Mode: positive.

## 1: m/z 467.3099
467.310, 100.0 (precursor)
465.277, 3.1
318.249, 5.5
317.244, 16.6 (C19H34NaO2+)
237.110, 2.6
223.090, 2.9
209.079, 4.2 (C9H14NaO4+)
193.081, 2.8
181.081, 2.2
149.096, 7.8
123.118, 2.4 (C9H15+)
123.040, 2.0
109.101, 2.5 (C8H13+)
98.067, 2.2
Annotation: Likely formula C28H44O4 ([M+Na]+, ion C28H44NaO4+). Class: Prenol lipids. This ion alone may not settle the call. Eluted at 430 s.

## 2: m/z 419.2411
235.097, 11.6 (C13H15O4+)
231.100, 9.5 (C14H15O3+)
219.102, 10.2 (C13H15O3+)
203.105, 9.8 (C13H15O2+)
198.085, 10.4
197.080, 100.0 (C10H13O4+)
182.057, 11.0
161.132, 10.6 (C12H17+)
135.116, 12.1 (C10H15+)
123.118, 11.6 (C9H15+)
121.102, 10.5 (C9H13+)
109.101, 13.3 (C8H13+)
107.085, 10.6 (C8H11+)
95.085, 17.6 (C7H11+)
Annotation: Best ion formula, uncertain: C24H35O6+. Eluted at 415 s.

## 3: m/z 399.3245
399.323, 100.0 (precursor)
215.180, 45.3 (C16H23+)
189.164, 34.4 (C14H21+)
175.149, 41.7 (C13H19+)
161.132, 77.6 (C12H17+)
159.116, 30.0 (C12H15+)
149.132, 67.0 (C11H17+)
147.117, 85.2 (C11H15+)
135.117, 47.4 (C10H15+)
133.102, 59.7 (C10H13+)
121.101, 43.1 (C9H13+)
109.102, 34.8 (C8H13+)
95.086, 45.8 (C7H11+)
81.070, 40.3 (C6H9+)
Annotation: Likely formula C27H46O4 ([M+H-2H2O]+, ion C27H43O2+). Class: Steroids and steroid derivatives. Eluted at 416 s.
Possible structures (probability): 0.21 3beta,7beta-Dihydroxy-5beta-cholestan-26-oic acid, CC(CCCC(C)C1CCC2C3C(O)CC4CC(O)CCC4(C)C3CCC12C)C(=O)O as [M+H-2H2O]+ | 0.20 3-hydroxy-5-cholestenoic acid, CC(CCCC(C)C1CCC2C3CC=C4CC(O)CCC4(C)C3CCC12C)C(=O)O as [M+H-H2O]+ | 0.59 other

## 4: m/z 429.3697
311.292, 22.3 (C20H39O2+)
209.076, 4.5
181.082, 5.0
167.096, 5.8
166.093, 7.2
165.090, 100.0 (C10H13O2+)
163.073, 6.7
137.095, 9.2
135.114, 5.7
123.041, 8.0
119.084, 6.0 (C9H11+)
109.101, 9.0 (C8H13+)
95.087, 6.5 (C7H11+)
85.029, 8.0 (C4H5O2+)
Annotation: Likely formula C29H48O2 ([M+H]+, ion C29H49O2+). Class: Prenol lipids. This scan alone may not settle the call. Eluted at 444 s.
Possible structures for C29H48O2 [M+H]+ (probability): 0.17 Cc1c(C)c2c(c(C)c1O)CCC(C)(C=CCC(C)CCCC(C)CCCC(C)C)O2 | 0.05 Cc1c(C)c2c(c(C)c1O)CCC(C)(CCCC(C)CCCC(C)CCC1CC1C)O2 | 0.04 C=C(C)C(CCC(C)CCCC(C)C)CCC1(C)CCc2c(C)c(O)c(C)c(C)c2O1 | 0.03 CCCCCCCCCCCCCC=CCC1(C)CCc2c(C)c(O)c(C)c(C)c2O1 | 0.71 other

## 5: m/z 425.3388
423.245, 24.9
197.078, 7.1
195.100, 7.8
189.124, 7.6
183.063, 8.4
151.074, 10.1
149.095, 100.0 (C10H13O+)
135.118, 7.2 (C10H15+)
123.118, 12.1 (C9H15+)
123.079, 8.4
123.043, 13.0 (C7H7O2+)
121.101, 12.1 (C9H13+)
119.086, 8.1 (C9H11+)
105.072, 7.7 (C8H9+)
Annotation: Best ion formula, uncertain: C29H45O2+. This scan alone may not settle the call. Eluted at 425 s.

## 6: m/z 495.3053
495.304, 5.1 (precursor)
493.229, 3.8
229.048, 7.4
197.077, 3.8
193.083, 5.2
181.080, 4.4
173.020, 14.3 (C3H10O6P+)
156.015, 4.1
155.010, 100.0 (C3H8O5P+)
124.040, 22.6
123.041, 7.1
109.101, 8.4 (C8H13+)
98.985, 33.5 (H4O4P+)
95.085, 3.7
Annotation: Tentatively the lipid LPG O-18:2 (C24H47O8P, [M+H]+). Eluted at 423 s.

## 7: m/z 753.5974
360.296, 27.1
359.293, 100.0 (C24H39O2+)
342.285, 5.1
341.282, 20.4 (C24H37O+)
323.273, 11.6 (C24H35+)
263.199, 7.2 (C17H27O2+)
249.186, 8.7 (C16H25O2+)
245.225, 5.1 (C18H29+)
209.153, 9.2 (C13H21O2+)
195.137, 13.0 (C12H19O2+)
177.164, 10.0 (C13H21+)
163.148, 12.0 (C12H19+)
149.132, 11.6 (C11H17+)
135.117, 8.8 (C10H15+)
Annotation: Best ion formula, uncertain: C48H81O6+. This scan alone may not settle the call. Eluted at 420 s.

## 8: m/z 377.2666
377.261, 4.6
353.197, 3.8
205.121, 4.8 (C13H17O2+)
191.105, 15.6 (C12H15O2+)
177.091, 4.2 (C11H13O2+)
152.077, 6.6
151.075, 100.0 (C9H11O2+)
123.080, 13.0 (C8H11O+)
109.102, 3.0
Annotation: [M+H]+ of C23H36O4; best candidate, uncertain: 9'-Carboxy-gamma-chromanol, Cc1c(O)cc2c(c1C)OC(C)(CCCC(C)CCCC(C)C(=O)O)CC2. Eluted at 422 s.
Possible structures for C23H36O4 [M+H]+ (probability): 0.69 9'-Carboxy-gamma-chromanol, Cc1c(O)cc2c(c1C)OC(C)(CCCC(C)CCCC(C)C(=O)O)CC2 | 0.31 other

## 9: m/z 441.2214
441.223, 100.0 (precursor)
255.118, 5.9
235.095, 3.7
209.079, 4.0
193.086, 3.9
189.127, 9.7
165.089, 4.7 (C8H14NaO2+)
149.097, 17.2 (C10H13O+)
133.100, 4.2
123.040, 6.0
119.088, 5.9 (C9H11+)
109.101, 8.5
107.086, 4.1 (C8H11+)
93.071, 5.0 (C7H9+)
Annotation: Best ion formula, uncertain: C24H34NaO6+. This scan alone may not settle the call. Eluted at 413 s.

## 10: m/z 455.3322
455.332, 100.0 (precursor)
267.118, 6.5
237.111, 8.6
209.076, 8.6
193.085, 9.1
151.074, 7.8
149.099, 6.5
137.096, 6.4 (C9H13O+)
137.058, 11.2
123.080, 8.3 (C8H11O+)
123.043, 20.0
121.102, 7.8 (C9H13+)
115.036, 19.9 (C3H8NaO3+)
109.102, 7.6 (C8H13+)
Annotation: Best ion formula, uncertain: C24H48NaO6+. This scan alone may not settle the call. Eluted at 436 s.

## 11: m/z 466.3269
466.331, 7.4 (precursor)
464.298, 4.3
392.293, 5.1 (C20H43NO4P+)
312.324, 16.5 (C20H42NO+)
295.318, 26.9
294.315, 100.0 (C20H40N+)
223.093, 3.9
209.078, 5.3
165.090, 13.0 (C10H13O2+)
155.010, 5.3 (C3H8O5P+)
149.096, 4.2 (C10H13O+)
123.081, 8.5 (C8H11O+)
123.042, 11.8
95.085, 4.4 (C7H11+)
Annotation: Likely formula C23H48NO6P ([M+H]+, ion C23H49NO6P+). Class: Glycerophospholipids. Eluted at 439 s.
Possible structures for C23H48NO6P [M+H]+ (probability): 0.09 CCCCCCCCC=CCCCCCCCCNCCOP(=O)(O)OCC(O)CO (in silico) | 0.91 other

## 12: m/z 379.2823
362.276, 3.9
361.272, 12.7 (C23H37O3+)
333.276, 7.4 (C22H37O2+)
163.075, 3.1
149.059, 3.4
137.060, 5.1 (C8H9O2+)
124.047, 10.5
123.044, 100.0 (C7H7O2+)
Annotation: The ion is C23H39O4+. This scan alone may not settle the call. Eluted at 426 s.

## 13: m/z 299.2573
147.116, 44.0 (C11H15+)
135.117, 45.7 (C10H15+)
133.101, 45.4 (C10H13+)
123.118, 27.6 (C9H15+)
121.101, 63.1 (C9H13+)
119.085, 45.6 (C9H11+)
109.102, 62.3 (C8H13+)
107.086, 50.2 (C8H11+)
97.102, 38.8 (C7H13+)
95.086, 100.0 (C7H11+)
93.071, 50.8 (C7H9+)
83.086, 43.8 (C6H11+)
81.071, 68.4 (C6H9+)
69.071, 27.0 (C5H9+)
Annotation: Tentatively the lipid FA 18:1;O (C18H34O3, [M+H]+). Eluted at 403 s.

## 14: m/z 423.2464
421.239, 9.3
421.184, 8.5
237.110, 9.3
221.116, 12.4
193.083, 8.0 (C9H14NaO3+)
181.085, 10.7
175.110, 13.2 (C10H16NaO+)
150.099, 14.2
149.096, 100.0
135.115, 15.6
123.081, 9.3 (C8H11O+)
123.043, 32.7
121.101, 20.0
93.070, 10.1 (C7H9+)
Annotation: Best ion formula, uncertain: C25H36NaO4+. This ion alone may not settle the call. Eluted at 427 s.

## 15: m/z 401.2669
205.121, 16.4 (C13H17O2+)
192.109, 7.0
191.106, 46.5 (C12H15O2+)
189.090, 3.9
177.091, 14.1 (C11H13O2+)
152.078, 10.2
151.075, 100.0 (C9H11O2+)
135.116, 4.0
123.081, 7.7 (C8H11O+)
Annotation: [M+H]+ of C25H36O4; best candidate, uncertain: 11'-carboxy-gamma-tocotrienol, CC(=CCCC1(C)CCc2cc(O)c(C)c(C)c2O1)CCC=C(C)CCC(=O)O. Class: Prenol lipids. Eluted at 426 s.
Possible structures for C25H36O4 [M+H]+ (probability): 0.58 11'-carboxy-gamma-tocotrienol, CC(=CCCC1(C)CCc2cc(O)c(C)c(C)c2O1)CCC=C(C)CCC(=O)O | 0.42 other

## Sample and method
Organism or sample type: Mus musculus
Mass spectrometer: maXis
Preparation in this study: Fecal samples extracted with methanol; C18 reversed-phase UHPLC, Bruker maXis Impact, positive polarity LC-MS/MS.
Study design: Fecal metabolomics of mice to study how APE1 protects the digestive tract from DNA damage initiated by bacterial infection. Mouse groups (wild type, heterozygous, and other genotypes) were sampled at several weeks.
Sample metadata: material: feces; extract: methanol; method: C18 RP-UHPLC, positive mode, maXis Impact
Dataset: SEED Mouse Fecal
Repository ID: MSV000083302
